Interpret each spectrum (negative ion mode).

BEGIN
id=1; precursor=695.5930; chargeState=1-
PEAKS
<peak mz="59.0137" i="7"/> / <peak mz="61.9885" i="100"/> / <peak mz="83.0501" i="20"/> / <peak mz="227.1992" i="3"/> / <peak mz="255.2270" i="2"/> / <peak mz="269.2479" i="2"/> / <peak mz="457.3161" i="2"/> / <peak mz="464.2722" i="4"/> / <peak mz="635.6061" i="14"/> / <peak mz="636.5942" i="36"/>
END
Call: Formula candidates: C41H79N2O6-, score 0.11. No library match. Eluted at 12.1 min. CE 20.

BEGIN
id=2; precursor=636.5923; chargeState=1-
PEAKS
<peak mz="59.0137" i="25"/> (C2H3O2-) / <peak mz="250.2532" i="3"/> (C17H32N-) / <peak mz="268.2612" i="4"/> (C17H34NO-) / <peak mz="309.3124" i="4"/> (C21H41O-) / <peak mz="355.3199" i="3"/> (C22H43O3-) / <peak mz="380.3491" i="3"/> (C24H46NO2-) / <peak mz="489.3427" i="3"/> / <peak mz="577.3945" i="4"/> / <peak mz="612.6281" i="3"/> / <peak mz="636.5934" i="100"/> (precursor)
END
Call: Tentative composition C40H78NO4-. Confidence 0.79. Eluted at 12.1 min. CE 20.

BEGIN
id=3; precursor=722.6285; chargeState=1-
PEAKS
<peak mz="662.6082" i="100"/> (C42H80NO4- (loss of C2H4O2)) / <peak mz="663.6116" i="18"/>
END
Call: Tentatively the lipid Cer 42:2;O3 (C42H81NO4, [M+CH3COO]-). Confidence 0.65. Eluted at 12.1 min. CE 20.

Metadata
Study organism: Mesocricetus auratus
Instrument: Agilent 6545 QTOF
Sample: material: Brain; chromatography: Reversed phase; Agilent InfinityLab Poroshell 120 EC-C18 (100 x 3mm,2.7um)
Project: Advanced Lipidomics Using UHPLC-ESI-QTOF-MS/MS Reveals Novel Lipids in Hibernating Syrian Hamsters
